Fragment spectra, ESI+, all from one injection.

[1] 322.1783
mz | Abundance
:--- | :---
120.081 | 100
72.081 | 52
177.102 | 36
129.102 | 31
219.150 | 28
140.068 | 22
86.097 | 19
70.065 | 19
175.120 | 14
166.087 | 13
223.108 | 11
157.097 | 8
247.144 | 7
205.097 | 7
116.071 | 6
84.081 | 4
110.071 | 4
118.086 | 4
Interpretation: Fragments with one fitting formula: 166.087 C9H12NO2+, 157.097 C7H13N2O2+, 129.102 C6H13N2O+, 120.081 C8H10N+, 116.071 C5H10NO2+, 86.097 C5H12N+, 72.081 C4H10N+, 70.065 C4H8N+. Possible markers: 120.081 (phenylalanine immonium), 86.097 (leucine or isoleucine immonium), 70.065 (proline immonium). No confident formula. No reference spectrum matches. RT = 0.7 min

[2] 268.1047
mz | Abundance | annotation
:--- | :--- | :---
136.062 | 100 | C5H6N5+ (C5H8O4 lost)
268.104 | 25 | C10H14N5O4+ (precursor)
152.057 | 15 | C5H6N5O+ (C5H8O3 lost)
178.073 | 7 | C7H8N5O+ (C3H6O3 lost)
190.072 | 6 | C8H8N5O+ (C2H6O3 lost)
208.083 | 5 | C8H10N5O2+ (C2H4O2 lost)
Interpretation: [M+H]+ of C10H13N5O4; best candidate, uncertain: Adenosine, Nc1ncnc2c1ncn2C1OC(CO)C(O)C1O. Class: Purine nucleosides. (p = 0.67). RT = 0.7 min.
Possible structures for C10H13N5O4 [M+H]+ (probability): Adenosine, Nc1ncnc2c1ncn2C1OC(CO)C(O)C1O (67%); not listed (33%)

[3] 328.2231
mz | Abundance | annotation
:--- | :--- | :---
116.071 | 100 | C5H10NO2+
185.165 | 57 | C10H21N2O+ (C6H9NO3 lost)
86.097 | 54 | C5H12N+
72.081 | 29 | C4H10N+
70.066 | 27 | C4H8N+
213.160 | 24 | C11H21N2O2+ (C5H9NO2 lost)
310.129 | 8 | 
292.118 | 7 | 
120.081 | 5 | C8H10N+
169.134 | 5 | C9H17N2O+ (C7H13NO3 lost)
Interpretation: Tentatively Leu-Val-Pro, CC(C)CC(N)C(=O)NC(C(=O)N1CCCC1C(=O)O)C(C)C or a related isomer (C16H29N3O4, [M+H]+). Class: Carboxylic acids and derivatives. (p = 0.52). RT = 0.7 min.
Possible structures for C16H29N3O4 [M+H]+ (probability): Ile-Val-Pro, CCC(C)C(N)C(=O)NC(C(=O)N1CCCC1C(=O)O)C(C)C (10%); Val-Ile-Pro, CCC(C)C(NC(=O)C(N)C(C)C)C(=O)N1CCCC1C(=O)O (8%); Leu-Val-Pro, CC(C)CC(N)C(=O)NC(C(=O)N1CCCC1C(=O)O)C(C)C (6%); Val-Leu-Pro, CC(C)CC(NC(=O)C(N)C(C)C)C(=O)N1CCCC1C(=O)O (4%); not listed (72%)

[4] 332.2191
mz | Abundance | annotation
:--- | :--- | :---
86.097 | 100 | C5H12N+
173.129 | 74 | C8H17N2O2+ (C7H13NO3 lost)
72.081 | 27 | C4H10N+
199.180 | 24 | C11H23N2O+ (C4H7NO4 lost)
185.165 | 23 | C10H21N2O+ (C5H9NO4 lost)
201.124 | 23 | C9H17N2O3+ (C6H13NO2 lost)
187.144 | 19 | C9H19N2O2+ (C6H11NO3 lost)
213.161 | 10 | C11H21N2O2+ (C4H9NO3 lost)
70.066 | 9 | C4H8N+
227.176 | 8 | C12H23N2O2+ (C3H7NO3 lost)
219.134 | 7 | C9H19N2O4+ (C6H11NO lost)
128.107 | 7 | C7H14NO+
215.139 | 6 | C10H19N2O3+ (C5H11NO2 lost)
74.060 | 6 | C3H8NO+
129.102 | 6 | C6H13N2O+
101.071 | 5 | C4H9N2O+
132.102 | 4 | C6H14NO2+
Interpretation: Tentatively Thr-Val-Ile, CCC(C)C(NC(=O)C(NC(=O)C(N)C(C)O)C(C)C)C(=O)O or a related isomer (C15H29N3O5, [M+H]+). (p = 0.51). RT = 0.7 min

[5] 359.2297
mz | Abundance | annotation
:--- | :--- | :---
86.097 | 100 | C5H12N+
72.081 | 26 | C4H10N+
200.140 | 21 | C9H18N3O2+ (C7H13NO3 lost)
129.102 | 18 | C6H13N2O+
199.181 | 14 | C11H23N2O+ (C5H8N2O4 lost)
189.123 | 12 | C8H17N2O3+ (C8H14N2O2 lost)
228.134 | 10 | C10H18N3O3+ (C6H13NO2 lost)
84.081 | 10 | C5H10N+
70.066 | 9 | C4H8N+
147.077 | 9 | C5H11N2O3+
143.118 | 8 | C7H15N2O+
157.133 | 8 | C8H17N2O+
132.102 | 7 | C6H14NO2+
227.176 | 7 | C12H23N2O2+ (C4H8N2O3 lost)
183.113 | 7 | C9H15N2O2+ (C7H16N2O3 lost)
185.165 | 6 | C10H21N2O+ (C6H10N2O4 lost)
133.061 | 6 | C4H9N2O3+
171.114 | 6 | C8H15N2O2+ (C8H16N2O3 lost)
Interpretation: Tentatively Gln-Val-Leu, CC(C)CC(NC(=O)C(NC(=O)C(N)CCC(N)=O)C(C)C)C(=O)O or a related isomer (C16H30N4O5, [M+H]+). (p = 0.51). RT = 0.7 min.
Possible structures for C16H30N4O5 [M+H]+ (probability): Gln-Val-Leu, CC(C)CC(NC(=O)C(NC(=O)C(N)CCC(N)=O)C(C)C)C(=O)O (17%); Gln-Val-Ile, CCC(C)C(NC(=O)C(NC(=O)C(N)CCC(N)=O)C(C)C)C(=O)O (10%); Gln-Leu-Val, CC(C)CC(NC(=O)C(N)CCC(N)=O)C(=O)NC(C(=O)O)C(C)C (5%); not listed (68%)

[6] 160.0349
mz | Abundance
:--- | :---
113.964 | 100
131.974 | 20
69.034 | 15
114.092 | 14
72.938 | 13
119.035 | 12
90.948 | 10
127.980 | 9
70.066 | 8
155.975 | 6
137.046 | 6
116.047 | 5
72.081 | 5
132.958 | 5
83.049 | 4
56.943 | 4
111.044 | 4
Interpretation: Likely inorganic or metal-containing ion. (p = 0.80). RT = 0.7 min

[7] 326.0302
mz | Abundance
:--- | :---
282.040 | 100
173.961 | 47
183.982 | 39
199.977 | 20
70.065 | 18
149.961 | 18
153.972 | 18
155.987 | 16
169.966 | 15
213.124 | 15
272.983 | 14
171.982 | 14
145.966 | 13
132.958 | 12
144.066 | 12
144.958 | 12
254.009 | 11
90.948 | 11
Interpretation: Likely inorganic or metal-containing ion. (p = 0.65). RT = 0.7 min

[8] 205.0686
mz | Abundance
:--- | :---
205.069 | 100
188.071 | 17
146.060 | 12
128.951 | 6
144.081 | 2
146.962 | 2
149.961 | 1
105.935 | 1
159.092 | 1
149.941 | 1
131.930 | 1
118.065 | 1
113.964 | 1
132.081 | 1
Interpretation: Ion formula probably C6H14NaO6+. RT = 0.7 min

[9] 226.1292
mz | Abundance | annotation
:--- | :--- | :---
85.029 | 100 | C4H5O2+ (C4H15NO4 lost)
145.050 | 63 | C6H9O4+ (C2H11NO2 lost)
127.039 | 36 | C6H7O3+ (C2H13NO3 lost)
97.029 | 28 | C5H5O2+ (C3H15NO4 lost)
163.060 | 13 | C6H11O5+ (C2H9NO lost)
209.128 | 12 | 
91.039 | 9 | C3H7O3+ (C5H13NO3 lost)
69.034 | 8 | C4H5O+ (C4H15NO5 lost)
109.029 | 7 | C6H5O2+ (C2H15NO4 lost)
61.029 | 7 | C2H5O2+ (C6H15NO4 lost)
161.971 | 6 | 
130.050 | 4 | 
Interpretation: Tentatively Eleutheroside C, CCOC1OC(CO)C(O)C(O)C1O or a related isomer (C8H16O6, [M+NH4]+). Class: Organooxygen compounds. (p = 0.62). RT = 0.9 min.
Possible structures for C8H16O6 [M+NH4]+ (probability): Eleutheroside C, CCOC1OC(CO)C(O)C(O)C1O (62%); 5-ethoxy-2-(hydroxymethyl)oxane-3,4,5-triol, CCOC1(O)COC(CO)C(O)C1O (5%); not listed (33%)

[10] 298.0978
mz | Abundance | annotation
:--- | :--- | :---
136.062 | 100 | C5H6N5+ (C6H10O3S lost)
152.057 | 79 | C5H6N5O+ (C6H10O2S lost)
280.119 | 12 | 
234.113 | 11 | 
262.108 | 10 | 
120.081 | 5 | C8H10N+ (C3H6N4O3S lost)
Interpretation: Ion formula probably C11H16N5O3S+. This scan alone may not settle the call. (p = 0.72). RT = 1.2 min.
Possible structures for C11H15N5O3S [M+H]+ (probability): 5'-methylthioadenosine, CSCC1OC(n2cnc3c(N)ncnc32)C(O)C1O (7%); CSC1C(O)C(CO)OC1n1cnc2c(N)ncnc21 (3%); not listed (90%)

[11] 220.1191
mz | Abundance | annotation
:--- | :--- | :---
136.062 | 100 | 
220.119 | 81 | C9H18NO5+ (precursor)
90.055 | 59 | C3H8NO2+ (C6H10O3 lost)
202.108 | 35 | C9H16NO4+ (H2O lost)
184.097 | 18 | C9H14NO3+ (2 H2O lost)
116.034 | 10 | C4H6NO3+ (C5H12O2 lost)
85.065 | 5 | C5H9O+ (C4H9NO4 lost)
142.086 | 5 | C7H12NO2+ (C2H6O3 lost)
72.045 | 5 | C3H6NO+ (C6H12O4 lost)
103.076 | 5 | C5H11O2+ (C4H7NO3 lost)
124.076 | 5 | C7H10NO+ (C2H8O4 lost)
98.024 | 4 | C4H4NO2+ (C5H14O3 lost)
Interpretation: [M+H]+ of C9H17NO5; best candidate, uncertain: pantothenic acid, CC(C)(CO)C(O)C(=O)NCCC(=O)O. (p = 0.53). RT = 1.3 min.
Possible structures for C9H17NO5 [M+H]+ (probability): pantothenic acid, CC(C)(CO)C(O)C(=O)NCCC(=O)O (53%); 3-[(2,4-dihydroxy-4-methylpentanoyl)amino]propanoic acid, CC(C)(O)CC(O)C(=O)NCCC(=O)O (4%); not listed (43%)

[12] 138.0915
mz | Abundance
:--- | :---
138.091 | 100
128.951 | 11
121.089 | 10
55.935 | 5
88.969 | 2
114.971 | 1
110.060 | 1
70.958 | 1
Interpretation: Likely inorganic or metal-containing ion. (p = 0.80). RT = 2.6 min

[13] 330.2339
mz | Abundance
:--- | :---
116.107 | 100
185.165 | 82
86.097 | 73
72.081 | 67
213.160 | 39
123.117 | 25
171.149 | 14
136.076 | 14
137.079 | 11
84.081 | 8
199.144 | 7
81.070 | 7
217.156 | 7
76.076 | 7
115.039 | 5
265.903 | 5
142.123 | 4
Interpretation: Fragments with one fitting formula: 171.149 C9H19N2O+, 123.117 C9H15+, 116.107 C6H14NO+, 86.097 C5H12N+, 84.081 C5H10N+, 81.070 C6H9+, 76.076 C3H10NO+, 72.081 C4H10N+. Possible markers: 86.097 (leucine or isoleucine immonium). No confident formula. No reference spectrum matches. RT = 3.4 min

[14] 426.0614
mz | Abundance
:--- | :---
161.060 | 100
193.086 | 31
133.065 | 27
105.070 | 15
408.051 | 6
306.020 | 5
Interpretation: Fragments with one fitting formula: 105.070 C8H9+. Ranked ion formulas (unconfirmed): C16H16N3O9S+, score 0.12. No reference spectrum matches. RT = 3.5 min

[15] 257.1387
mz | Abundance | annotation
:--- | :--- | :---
137.060 | 100 | C8H9O2+ (C5H12O3 lost)
133.065 | 63 | C9H9O+ (C4H12O4 lost)
165.091 | 41 | C10H13O2+ (C3H8O3 lost)
105.070 | 16 | C8H9+ (C5H12O5 lost)
183.102 | 10 | C10H15O3+ (C3H6O2 lost)
57.034 | 7 | C3H5O+
163.076 | 6 | C10H11O2+ (C3H10O3 lost)
75.044 | 4 | C3H7O2+ (C10H14O3 lost)
Interpretation: [M+H]+ of C13H20O5; best candidate, uncertain: 2-[4-(3-Hydroxypropyl)-2-methoxyphenoxy]-1,3-propanediol, COc1cc(CCCO)ccc1OC(CO)CO. Class: Phenol ethers. (p = 0.65). RT = 4.2 min.
Possible structures for C13H20O5 [M+H]+ (probability): 2-[4-(3-Hydroxypropyl)-2-methoxyphenoxy]-1,3-propanediol, COc1cc(CCCO)ccc1OC(CO)CO (65%); not listed (35%)

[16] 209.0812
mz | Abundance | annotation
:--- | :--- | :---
177.055 | 100 | C10H9O3+ (CH4O lost)
209.081 | 81 | C11H13O4+ (precursor)
55.018 | 74 | C3H3O+ (C8H10O3 lost)
191.071 | 55 | C11H11O3+ (H2O lost)
149.060 | 48 | C9H9O2+ (C2H4O2 lost)
145.029 | 38 | C9H5O2+ (C2H8O2 lost)
121.065 | 33 | C8H9O+ (C3H4O3 lost)
131.086 | 18 | C10H11+ (CH2O4 lost)
103.054 | 18 | C8H7+ (C3H6O4 lost)
131.050 | 17 | C9H7O+ (C2H6O3 lost)
181.086 | 16 | C10H13O3+ (CO lost)
153.055 | 16 | C8H9O3+ (C3H4O lost)
149.096 | 15 | 
93.070 | 14 | C7H9+ (C4H4O4 lost)
191.108 | 13 | 
145.102 | 10 | 
167.107 | 10 | 
163.077 | 9 | 
Interpretation: Likely Sinapaldehyde, COc1cc(C=CC=O)cc(OC)c1O or a close isomer (C11H12O4, [M+H]+). (p = 0.80). RT = 4.3 min.
Possible structures for C11H12O4 [M+H]+ (probability): Sinapaldehyde, COc1cc(C=CC=O)cc(OC)c1O (47%); not listed (53%)

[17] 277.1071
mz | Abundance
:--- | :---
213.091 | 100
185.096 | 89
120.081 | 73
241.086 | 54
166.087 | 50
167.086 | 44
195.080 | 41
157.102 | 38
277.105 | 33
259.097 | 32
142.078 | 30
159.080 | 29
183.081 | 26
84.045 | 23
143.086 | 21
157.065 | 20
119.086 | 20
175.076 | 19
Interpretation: Neutral losses: H2O to 259.097, 2 H2O to 241.086, CH2O2 + H2O to 213.091. Fragments with one fitting formula: 166.087 C9H12NO2+, 157.102 C12H13+, 143.086 C11H11+, 120.081 C8H10N+, 119.086 C9H11+, 84.045 C4H6NO+. Possible markers: 120.081 (phenylalanine immonium), 84.045 (glutamate or glutamine fragment). No confident formula. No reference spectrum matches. RT = 4.6 min

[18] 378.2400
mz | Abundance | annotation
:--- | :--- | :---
86.097 | 100 | C5H12N+
185.165 | 74 | C10H21N2O+ (C10H11NO3 lost)
120.081 | 53 | C8H10N+
72.081 | 51 | C4H10N+
213.160 | 32 | C11H21N2O2+ (C9H11NO2 lost)
219.150 | 22 | C13H19N2O+ (C7H13NO3 lost)
279.170 | 10 | C15H23N2O3+ (C5H9NO lost)
233.165 | 9 | C14H21N2O+ (C6H11NO3 lost)
247.145 | 9 | C14H19N2O2+ (C6H13NO2 lost)
166.087 | 9 | C9H12NO2+
265.155 | 4 | C14H21N2O3+ (C6H11NO lost)
Interpretation: Tentatively Val-Ile-Phe, CCC(C)C(NC(=O)C(N)C(C)C)C(=O)NC(Cc1ccccc1)C(=O)O or a related isomer (C20H31N3O4, [M+H]+). Class: Polypeptides. (p = 0.52). RT = 4.6 min.
Possible structures for C20H31N3O4 [M+H]+ (probability): Val-Leu-Phe, CC(C)CC(NC(=O)C(N)C(C)C)C(=O)NC(Cc1ccccc1)C(=O)O (19%); Val-Ile-Phe, CCC(C)C(NC(=O)C(N)C(C)C)C(=O)NC(Cc1ccccc1)C(=O)O (8%); not listed (73%)

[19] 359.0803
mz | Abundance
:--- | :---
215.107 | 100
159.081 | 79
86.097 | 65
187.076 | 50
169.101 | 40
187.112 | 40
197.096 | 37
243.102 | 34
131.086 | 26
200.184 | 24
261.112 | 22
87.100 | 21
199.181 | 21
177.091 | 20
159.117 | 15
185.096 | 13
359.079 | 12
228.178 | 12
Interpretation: Fragments with one fitting formula: 169.101 C13H13+, 159.117 C12H15+, 131.086 C10H11+, 86.097 C5H12N+. Possible markers: 86.097 (leucine or isoleucine immonium). No confident formula. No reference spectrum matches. RT = 4.7 min

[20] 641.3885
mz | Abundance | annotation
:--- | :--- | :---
328.187 | 100 | C15H26N3O5+
231.134 | 63 | C10H19N2O4+
70.065 | 25 | C4H8N+
86.097 | 16 | C5H12N+
72.081 | 11 | C4H10N+
86.060 | 9 | C4H8NO+
183.113 | 8 | C9H15N2O2+
296.199 | 7 | 
296.161 | 5 | C14H22N3O4+
Interpretation: Ion formula probably C30H53N6O9+. The call may need more than this one scan. (p = 0.63). RT = 4.9 min

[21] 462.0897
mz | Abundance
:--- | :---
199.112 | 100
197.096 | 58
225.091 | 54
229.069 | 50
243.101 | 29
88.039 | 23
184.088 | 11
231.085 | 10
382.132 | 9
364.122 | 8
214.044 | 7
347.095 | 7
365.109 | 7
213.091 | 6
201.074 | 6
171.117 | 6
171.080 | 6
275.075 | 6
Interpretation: Fragments with one fitting formula: 171.117 C13H15+, 171.080 C12H11O+, 88.039 C3H6NO2+. No confident formula. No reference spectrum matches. RT = 5.1 min

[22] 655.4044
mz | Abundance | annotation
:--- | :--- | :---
342.203 | 100 | C16H28N3O5+
245.150 | 73 | C11H21N2O4+
86.097 | 31 | C5H12N+
70.066 | 30 | C4H8N+
86.060 | 12 | C4H8NO+
183.113 | 12 | C9H15N2O2+
72.081 | 10 | C4H10N+
296.198 | 7 | C15H26N3O3+
296.161 | 7 | C14H22N3O4+
142.050 | 4 | C6H8NO3+
Interpretation: Ion formula probably C31H55N6O9+. (p = 0.59). RT = 5.3 min

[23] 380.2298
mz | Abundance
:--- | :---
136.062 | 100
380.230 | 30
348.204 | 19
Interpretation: Neutral losses: CH4O to 348.204. Ranked ion formulas (unconfirmed): C18H30N5O4+, score 0.87. The first would be C18H29N5O4 as [M+H]+. If C18H30N5O4+: main product ions: 348.204 C17H26N5O3+, 136.062 C5H6N5+. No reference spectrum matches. RT = 5.6 min

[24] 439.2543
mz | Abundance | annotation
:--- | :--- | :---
223.170 | 100 | C14H23O2+
241.180 | 45 | C14H25O3+ (C6H14O7 lost)
205.159 | 29 | C14H21O+
99.081 | 22 | C6H11O+
139.112 | 17 | C9H15O+
71.086 | 17 | C5H11+
187.149 | 10 | C14H19+
107.086 | 9 | C8H11+
163.148 | 7 | C12H19+
177.164 | 7 | C13H21+
277.201 | 6 | C14H29O5+ (C6H10O5 lost)
93.070 | 5 | C7H9+
113.096 | 5 | C7H13O+
135.081 | 5 | C9H11O+
149.096 | 5 | C10H13O+
85.101 | 4 | C6H13+
81.070 | 4 | C6H9+
121.101 | 4 | C9H13+
Interpretation: Likely formula C20H38O10 ([M+H]+, ion C20H39O10+). (p = 0.72). RT = 5.7 min

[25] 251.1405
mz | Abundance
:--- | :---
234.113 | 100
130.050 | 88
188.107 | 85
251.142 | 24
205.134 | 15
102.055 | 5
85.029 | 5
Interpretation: Neutral losses: CH2O2 to 205.134. Fragments with one fitting formula: 130.050 C5H8NO3+. No confident formula. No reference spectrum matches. RT = 5.7 min

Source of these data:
Instrument: Q Exactive
Sample: method: reverse phase C18, positive ESI, Q Exactive; extract: methanol-water 4:1; material: Lettuce
Title: Burger ingredients common human diet
Accession: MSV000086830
